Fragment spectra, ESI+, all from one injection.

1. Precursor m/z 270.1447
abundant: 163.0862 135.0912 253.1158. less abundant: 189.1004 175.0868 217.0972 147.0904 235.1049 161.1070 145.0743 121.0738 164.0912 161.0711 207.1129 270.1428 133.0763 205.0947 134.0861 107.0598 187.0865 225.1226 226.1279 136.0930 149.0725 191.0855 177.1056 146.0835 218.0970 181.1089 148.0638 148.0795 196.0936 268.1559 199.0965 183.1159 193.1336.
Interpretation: Likely formula C12H19N3O4 ([M+H]+, ion C12H20N3O4+). Estimated probability 0.86. Observed at 2.4 min.
Fragment ions: 107.0598 C6H7N2+ (loss of C6H13NO4); 133.0763 C8H9N2+ (loss of C4H11NO4); 135.0912 C8H11N2+ (loss of C4H9NO4); 147.0904 C9H11N2+ (loss of C3H9NO4); 161.0711 C9H9N2O+ (loss of C3H11NO3); 161.1070 C10H13N2+ (loss of C2H7NO4); 163.0862 C9H11N2O+ (loss of C3H9NO3); 175.0868 C10H11N2O+ (loss of C2H9NO3); 187.0865 C11H11N2O+ (loss of CH9NO3); 193.1336 C11H17N2O+ (loss of CH3NO3); 199.0965 C10H15O4+ (loss of C2H5N3); 207.1129 C11H15N2O2+ (loss of CH5NO2); 217.0972 C12H13N2O2+ (loss of 2 H2O + NH3); 225.1226 C11H17N2O3+ (loss of CH3NO); 270.1428 C12H20N3O4+ precursor

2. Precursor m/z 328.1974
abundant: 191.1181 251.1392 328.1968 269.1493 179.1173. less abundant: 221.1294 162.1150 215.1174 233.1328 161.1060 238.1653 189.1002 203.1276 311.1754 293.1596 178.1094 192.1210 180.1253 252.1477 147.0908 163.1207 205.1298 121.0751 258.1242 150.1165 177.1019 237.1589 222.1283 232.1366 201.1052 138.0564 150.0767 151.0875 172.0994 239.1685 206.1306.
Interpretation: Losses from the precursor: H2O + NH3 to 293.1596. No confident formula. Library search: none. Observed at 2.4 min.

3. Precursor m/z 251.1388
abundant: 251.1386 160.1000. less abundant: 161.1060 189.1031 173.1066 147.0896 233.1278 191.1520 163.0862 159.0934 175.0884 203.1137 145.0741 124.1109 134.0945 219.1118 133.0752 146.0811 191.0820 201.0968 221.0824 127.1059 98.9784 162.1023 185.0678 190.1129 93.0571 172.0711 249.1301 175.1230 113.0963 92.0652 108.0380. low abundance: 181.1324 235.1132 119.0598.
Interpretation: Likely formula C13H18N2O3 ([M+H]+, ion C13H19N2O3+). Estimated probability 0.84. Observed at 2.5 min.
Fragment ions: 113.0963 C7H13O+ (loss of C6H6N2O2); 119.0598 C7H7N2+ (loss of C6H12O3); 124.1109 C8H14N+ (loss of C5H5NO3); 133.0752 C8H9N2+ (loss of C5H10O3); 146.0811 C6H12NO3+ (loss of C7H7N); 160.1000 C10H12N2+•; 163.0862 C9H11N2O+ (loss of C4H8O2); 173.1066 C11H13N2+ (loss of C2H6O3); 175.1230 C11H15N2+ (loss of C2H4O3); 181.1324 C10H17N2O+ (loss of C3H2O2); 189.1031 C11H13N2O+ (loss of C2H6O2); 191.0820 C10H11N2O2+ (loss of C3H8O); 219.1118 C12H15N2O2+ (loss of CH4O); 233.1278 C13H17N2O2+ (loss of H2O); 251.1386 C13H19N2O3+ precursor

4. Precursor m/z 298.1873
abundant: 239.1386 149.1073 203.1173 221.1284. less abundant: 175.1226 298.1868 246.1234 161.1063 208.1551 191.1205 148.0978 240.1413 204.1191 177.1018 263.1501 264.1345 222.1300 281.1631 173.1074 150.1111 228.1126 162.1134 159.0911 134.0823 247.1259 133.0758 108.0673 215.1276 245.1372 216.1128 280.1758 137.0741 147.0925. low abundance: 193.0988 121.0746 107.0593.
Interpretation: Best ion formula, uncertain: C13H24N5O3+. Estimated probability 0.51. Observed at 2.5 min.
Fragment ions: 107.0593 C6H7N2+ (loss of C7H17N3O3); 133.0758 C8H9N2+ (loss of C5H15N3O3); 134.0823 C5H12NO3+ (loss of C8H12N4); 147.0925 C9H11N2+ (loss of C4H13N3O3); 148.0978 C6H14NO3+ (loss of C7H10N4); 149.1073 C9H13N2+ (loss of C4H11N3O3); 159.0911 C10H11N2+ (loss of C3H13N3O3); 161.1063 C10H13N2+ (loss of C3H11N3O3); 162.1134 C7H16NO3+ (loss of C6H8N4); 173.1074 C11H13N2+ (loss of C2H11N3O3); 175.1226 C11H15N2+ (loss of C2H9N3O3); 177.1018 C10H13N2O+ (loss of C3H11N3O2); 203.1173 C12H15N2O+ (loss of CH9N3O2); 208.1551 C10H18N5+ (loss of C3H6O3); 215.1276 C12H15N4+ (loss of CH9NO3); 216.1128 C12H14N3O+ (loss of CH10N2O2); 221.1284 C12H17N2O2+ (loss of CH7N3O); 239.1386 C12H19N2O3+ (loss of CH5N3); 263.1501 C13H19N4O2+ (loss of H2O + NH3); 280.1758 C13H22N5O2+ (loss of H2O); 298.1868 C13H24N5O3+ precursor

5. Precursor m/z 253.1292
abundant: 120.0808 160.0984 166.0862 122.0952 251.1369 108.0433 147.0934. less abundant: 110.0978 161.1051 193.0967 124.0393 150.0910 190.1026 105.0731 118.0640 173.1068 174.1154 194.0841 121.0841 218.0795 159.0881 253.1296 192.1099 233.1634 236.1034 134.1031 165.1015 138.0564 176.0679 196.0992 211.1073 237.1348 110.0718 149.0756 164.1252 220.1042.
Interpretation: Best ion formula, uncertain: C11H17N4O3+. Estimated probability 0.56. Observed at 2.5 min.
Fragment ions: 108.0433 C6H6NO+ (loss of C5H11N3O2); 110.0718 C5H8N3+ (loss of C6H9NO3); 118.0640 C8H8N+ (loss of C3H9N3O3); 120.0808 C8H10N+ (loss of C3H7N3O3); 122.0952 C8H12N+ (loss of C3H5N3O3); 124.0393 C6H6NO2+ (loss of C5H11N3O); 150.0910 C9H12NO+ (loss of C2H5N3O2); 159.0881 C5H11N4O2+ (loss of C6H6O); 160.0984 C10H12N2+•; 165.1015 C9H13N2O+ (loss of C2H4N2O2); 166.0862 C9H12NO2+ (loss of C2H5N3O); 176.0679 C8H8N4O+•; 193.0967 C10H13N2O2+ (loss of CH4N2O); 211.1073 C10H15N2O3+ (loss of CH2N2); 236.1034 C11H14N3O3+ (loss of NH3); 253.1296 C11H17N4O3+ precursor

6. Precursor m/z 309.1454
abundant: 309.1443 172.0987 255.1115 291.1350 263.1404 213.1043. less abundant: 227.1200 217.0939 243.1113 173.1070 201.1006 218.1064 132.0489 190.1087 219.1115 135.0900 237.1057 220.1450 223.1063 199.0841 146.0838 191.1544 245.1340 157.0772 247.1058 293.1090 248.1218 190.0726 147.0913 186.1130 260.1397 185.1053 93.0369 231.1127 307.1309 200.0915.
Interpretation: Likely formula C15H20N2O5 ([M+H]+, ion C15H21N2O5+). Estimated probability 0.82. Observed at 2.6 min.
Fragment ions: 146.0838 C9H10N2+•; 147.0913 C9H11N2+ (loss of C6H10O5); 172.0987 C11H12N2+•; 173.1070 C11H13N2+ (loss of C4H8O5); 186.1130 C9H16NO3+ (loss of C6H5NO2); 190.0726 C10H10N2O2+•; 190.1087 C8H16NO4+ (loss of C7H5NO); 191.1544 C12H19N2+ (loss of C3H2O5); 199.0841 C9H13NO4+•; 200.0915 C9H14NO4+ (loss of C6H7NO); 201.1006 C12H13N2O+ (loss of C3H8O4); 218.1064 C12H14N2O2+•; 219.1115 C12H15N2O2+ (loss of C3H6O3); 220.1450 C14H20O2+•; 223.1063 C11H15N2O3+ (loss of C4H6O2); 231.1127 C13H15N2O2+ (loss of C2H6O3); 243.1113 C14H15N2O2+ (loss of CH6O3); 247.1058 C13H15N2O3+ (loss of C2H6O2); 255.1115 C15H15N2O2+ (loss of 3 H2O); 263.1404 C14H19N2O3+ (loss of CH2O2); 291.1350 C15H19N2O4+ (loss of H2O); 309.1443 C15H21N2O5+ precursor

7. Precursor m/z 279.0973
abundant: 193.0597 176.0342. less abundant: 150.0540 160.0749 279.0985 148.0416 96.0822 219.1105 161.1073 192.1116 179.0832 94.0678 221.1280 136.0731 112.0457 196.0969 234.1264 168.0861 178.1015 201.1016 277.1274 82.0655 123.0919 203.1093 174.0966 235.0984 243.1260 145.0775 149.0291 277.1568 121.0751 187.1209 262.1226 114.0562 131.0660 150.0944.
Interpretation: Best ion formula, uncertain: C13H15N2O5+. Estimated probability 0.60. Observed at 2.7 min.
Fragment ions: 82.0655 C5H8N+ (loss of C8H7NO5); 121.0751 C7H9N2+ (loss of C6H6O5); 123.0919 C7H11N2+ (loss of C6H4O5); 150.0540 C8H8NO2+ (loss of C5H7NO3); 160.0749 C10H10NO+ (loss of C3H5NO4); 161.1073 C10H13N2+ (loss of C3H2O5); 176.0342 C9H6NO3+ (loss of C4H9NO2); 193.0597 C9H9N2O3+ (loss of C4H6O2); 196.0969 C10H14NO3+ (loss of C3HNO2); 201.1016 C12H13N2O+ (loss of CH2O4); 279.0985 C13H15N2O5+ precursor

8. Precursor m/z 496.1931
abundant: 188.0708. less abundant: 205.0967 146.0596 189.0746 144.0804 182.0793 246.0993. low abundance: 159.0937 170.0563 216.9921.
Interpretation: Likely formula C22H29N3O10 ([M+H]+, ion C22H30N3O10+). Likely class: Carboxylic acids and derivatives. Estimated probability 0.80. Observed at 3.0 min.
Fragment ions: 144.0804 C10H10N+; 146.0596 C9H8NO+; 170.0563 C6H8N3O3+; 188.0708 C11H10NO2+; 205.0967 C11H13N2O2+; 216.9921 C2H5N2O10+

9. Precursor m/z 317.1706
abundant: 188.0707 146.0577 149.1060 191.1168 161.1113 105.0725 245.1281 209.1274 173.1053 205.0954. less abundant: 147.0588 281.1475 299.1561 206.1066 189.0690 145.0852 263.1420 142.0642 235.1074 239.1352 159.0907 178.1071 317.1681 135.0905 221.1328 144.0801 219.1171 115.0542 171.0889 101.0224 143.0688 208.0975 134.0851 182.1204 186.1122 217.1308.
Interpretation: Likely formula C14H24N2O6 ([M+H]+, ion C14H25N2O6+). Likely class: Diazines. This scan alone may not settle the call. Estimated probability 0.90. Observed at 3.0 min.
Fragment ions: 101.0224 C4H5O3+; 115.0542 C9H7+; 135.0905 C8H11N2+ (loss of C6H14O6); 142.0642 C10H8N+ (loss of C4H17NO6); 144.0801 C10H10N+ (loss of C4H15NO6); 145.0852 C7H13O3+ (loss of C7H12N2O3); 149.1060 C9H13N2+ (loss of C5H12O6); 159.0907 C10H11N2+ (loss of C4H14O6); 178.1071 C7H16NO4+ (loss of C7H9NO2); 186.1122 C9H16NO3+ (loss of C5H9NO3); 188.0707 C11H10NO2+ (loss of C3H15NO4); 191.1168 C11H15N2O+ (loss of C3H10O5); 205.0954 C11H13N2O2+ (loss of C3H12O4); 208.0975 C11H14NO3+ (loss of C3H11NO3); 209.1274 C11H17N2O2+ (loss of C3H8O4); 235.1074 C12H15N2O3+ (loss of C2H10O3); 245.1281 C14H17N2O2+ (loss of H8O4); 281.1475 C14H21N2O4+ (loss of 2 H2O); 317.1681 C14H25N2O6+ precursor
Structure candidates for C14H24N2O6 [M+H]+, most likely first: CC(c1cnc(C(C)C(O)C(O)CO)cn1)C(O)C(O)CO 16%; not listed 84%

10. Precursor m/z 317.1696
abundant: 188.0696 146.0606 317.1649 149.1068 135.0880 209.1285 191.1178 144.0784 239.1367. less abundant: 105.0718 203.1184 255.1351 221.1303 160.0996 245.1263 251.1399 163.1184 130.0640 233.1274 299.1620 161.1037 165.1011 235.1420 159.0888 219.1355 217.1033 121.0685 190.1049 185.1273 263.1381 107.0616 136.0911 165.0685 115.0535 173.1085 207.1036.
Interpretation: Losses from the precursor: 3 H2O to 263.1381, C5H8O4 to 185.1273. Low-mass fragments fit 149.1068 C9H13N2+. No confident formula. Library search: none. Observed at 3.0 min.

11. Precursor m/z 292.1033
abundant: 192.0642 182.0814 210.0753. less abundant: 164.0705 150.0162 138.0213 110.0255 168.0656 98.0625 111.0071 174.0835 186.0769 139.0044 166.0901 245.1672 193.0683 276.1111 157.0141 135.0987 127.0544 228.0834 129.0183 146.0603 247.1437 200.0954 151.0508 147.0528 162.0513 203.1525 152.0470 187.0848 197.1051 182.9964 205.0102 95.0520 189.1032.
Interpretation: Best ion formula, uncertain: C11H18NO8+. Likely class: Carboxylic acids and derivatives. Estimated probability 0.63. Observed at 3.2 min.
Fragment ions: 111.0071 C5H3O3+ (loss of C6H15NO5); 127.0544 C10H7+ (loss of CH11NO8); 129.0183 C5H5O4+ (loss of C6H13NO4); 146.0603 C9H8NO+ (loss of C2H10O7); 157.0141 C6H5O5+ (loss of C5H13NO3); 164.0705 C9H10NO2+ (loss of C2H8O6); 168.0656 C8H10NO3+ (loss of C3H8O5); 182.0814 C9H12NO3+ (loss of C2H6O5); 186.0769 C8H12NO4+ (loss of C3H6O4); 192.0642 C10H10NO3+ (loss of CH8O5); 210.0753 C10H12NO4+ (loss of CH6O4)
Structure candidates for C11H17NO8 [M+H]+, most likely first: neodysiherbaine A, NC(CC1(C(=O)O)CC2OCC(O)C(O)C2O1)C(=O)O 14%; N-Fructosyl pyroglutamate, O=C(O)C1CCC(=O)N1CC1(O)OC(CO)C(O)C1O 6%; not listed 80%

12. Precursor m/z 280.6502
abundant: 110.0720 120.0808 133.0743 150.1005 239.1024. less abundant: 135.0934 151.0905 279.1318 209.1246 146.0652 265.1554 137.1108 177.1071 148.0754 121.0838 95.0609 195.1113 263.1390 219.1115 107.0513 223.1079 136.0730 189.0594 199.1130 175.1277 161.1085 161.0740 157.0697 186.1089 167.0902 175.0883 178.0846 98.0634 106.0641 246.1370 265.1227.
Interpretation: No confident formula. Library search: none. Observed at 3.5 min.

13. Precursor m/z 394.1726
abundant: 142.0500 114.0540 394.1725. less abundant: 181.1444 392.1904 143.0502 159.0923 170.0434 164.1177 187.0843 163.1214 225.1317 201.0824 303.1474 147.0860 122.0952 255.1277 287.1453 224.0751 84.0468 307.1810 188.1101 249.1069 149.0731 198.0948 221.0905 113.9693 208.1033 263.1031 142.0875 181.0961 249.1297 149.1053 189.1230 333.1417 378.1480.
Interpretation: Likely formula C17H23N5O6 ([M+H]+, ion C17H24N5O6+). This scan alone may not settle the call. Estimated probability 0.70. Observed at 3.5 min.
Fragment ions: 114.0540 C5H8NO2+; 122.0952 C8H12N+; 142.0500 C6H8NO3+; 143.0502 C10H7O+; 159.0923 C10H11N2+; 164.1177 C9H14N3+; 181.0961 C9H13N2O2+; 181.1444 C9H17N4+; 189.1230 C8H17N2O3+; 208.1033 C5H14N5O4+ (loss of C12H10O2); 249.1069 C9H17N2O6+ (loss of C8H7N3); 255.1277 C7H19N4O6+ (loss of C10H5N); 263.1031 C13H15N2O4+ (loss of C4H9N3O2); 394.1725 C17H24N5O6+ precursor

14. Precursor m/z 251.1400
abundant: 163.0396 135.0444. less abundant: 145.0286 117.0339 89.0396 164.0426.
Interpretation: Likely Caffeoyl putrescin, NCCCCNC(=O)C=Cc1ccc(O)c(O)c1 (C13H18N2O3, [M+H]+). Likely class: Cinnamic acids and derivatives. Estimated probability 0.88. Observed at 3.6 min.
Fragment ions: 89.0396 C7H5+ (loss of C6H14N2O3); 117.0339 C8H5O+ (loss of C5H14N2O2); 135.0444 C8H7O2+ (*C=Cc1ccc(O)c(O)c1); 163.0396 C9H7O3+ caffeoyl acylium
Structure candidates for C13H18N2O3 [M+H]+, most likely first: Caffeoyl putrescin, NCCCCNC(=O)C=Cc1ccc(O)c(O)c1 88%; not listed 12%

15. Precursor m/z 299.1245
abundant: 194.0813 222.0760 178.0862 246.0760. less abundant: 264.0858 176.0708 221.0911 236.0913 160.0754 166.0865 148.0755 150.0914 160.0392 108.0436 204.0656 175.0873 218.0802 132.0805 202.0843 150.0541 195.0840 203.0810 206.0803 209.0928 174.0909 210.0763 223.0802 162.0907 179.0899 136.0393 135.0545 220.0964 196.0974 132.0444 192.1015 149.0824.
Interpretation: Best ion formula, uncertain: C13H19N2O6+. Estimated probability 0.81. Observed at 3.6 min.
Fragment ions: 108.0436 C6H6NO+ (loss of C7H13NO5); 132.0444 C8H6NO+ (loss of C5H13NO5); 132.0805 C9H10N+ (loss of C4H9NO6); 135.0545 C7H7N2O+ (loss of C6H12O5); 136.0393 C7H6NO2+ (loss of C6H13NO4); 148.0755 C9H10NO+ (loss of C4H9NO5); 150.0541 C8H8NO2+ (loss of C5H11NO4); 150.0914 C9H12NO+ (loss of C4H7NO5); 160.0392 C9H6NO2+ (loss of C4H13NO4); 160.0754 C10H10NO+ (loss of C3H9NO5); 162.0907 C10H12NO+ (loss of C3H7NO5); 166.0865 C9H12NO2+ (loss of C4H7NO4); 174.0909 C11H12NO+ (loss of C2H7NO5); 175.0873 C10H11N2O+ (loss of C3H8O5); 176.0708 C10H10NO2+ (loss of C3H9NO4); 178.0862 C10H12NO2+ (loss of C3H7NO4); 192.1015 C11H14NO2+ (loss of C2H5NO4); 194.0813 C10H12NO3+ (loss of C3H7NO3); 196.0974 C10H14NO3+ (loss of C3H5NO3); 203.0810 C11H11N2O2+ (loss of C2H8O4); 204.0656 C11H10NO3+ (loss of C2H9NO3); 206.0803 C11H12NO3+ (loss of C2H7NO3); 209.0928 C10H13N2O3+ (loss of C3H6O3); 210.0763 C10H12NO4+ (loss of C3H7NO2); 218.0802 C12H12NO3+ (loss of CH7NO3); 220.0964 C12H14NO3+ (loss of CH5NO3); 221.0911 C11H13N2O3+ (loss of C2H6O3); 222.0760 C11H12NO4+ (loss of C2H7NO2); 236.0913 C12H14NO4+ (loss of CH5NO2); 246.0760 C13H12NO4+ (loss of 2 H2O + NH3); 264.0858 C13H14NO5+ (loss of H2O + NH3)

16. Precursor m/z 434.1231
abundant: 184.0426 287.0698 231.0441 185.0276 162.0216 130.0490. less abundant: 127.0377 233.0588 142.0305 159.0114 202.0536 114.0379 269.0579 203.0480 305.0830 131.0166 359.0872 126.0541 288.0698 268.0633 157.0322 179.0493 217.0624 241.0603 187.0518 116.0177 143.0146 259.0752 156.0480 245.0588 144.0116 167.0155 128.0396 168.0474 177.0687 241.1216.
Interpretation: Likely formula C16H23N3O9S ([M+H]+, ion C16H24N3O9S+). Estimated probability 0.76. Observed at 3.7 min.
Fragment ions: 114.0379 C5H8NS+; 126.0541 C6H8NO2+; 130.0490 C5H8NO3+; 131.0166 C5H7O2S+; 144.0116 C5H6NO2S+; 156.0480 C7H10NOS+; 157.0322 C7H9O2S+; 159.0114 C6H7O3S+; 162.0216 C5H8NO3S+; 167.0155 C8H7O2S+; 168.0474 C8H10NOS+; 184.0426 C8H10NO2S+; 202.0536 C8H12NO3S+; 217.0624 C8H13N2O3S+; 241.0603 C13H9N2O3+ (loss of C3H15NO6S); 245.0588 C9H13N2O4S+ (loss of C7H11NO5); 268.0633 C12H14NO4S+ (loss of C4H10N2O5); 269.0579 C11H13N2O4S+ (loss of C5H11NO5); 287.0698 C11H15N2O5S+ (loss of C5H9NO4)

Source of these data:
Organism or sample type: Solanum tuberosum
Mass spectrometer: maXis Impact
Method: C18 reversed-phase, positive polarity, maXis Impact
Flesh color: White
Material: potato tuber
Treatment: Fries
Strain: Atlantic
Dataset: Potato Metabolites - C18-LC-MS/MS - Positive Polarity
Tags: Potato metabolites
MassIVE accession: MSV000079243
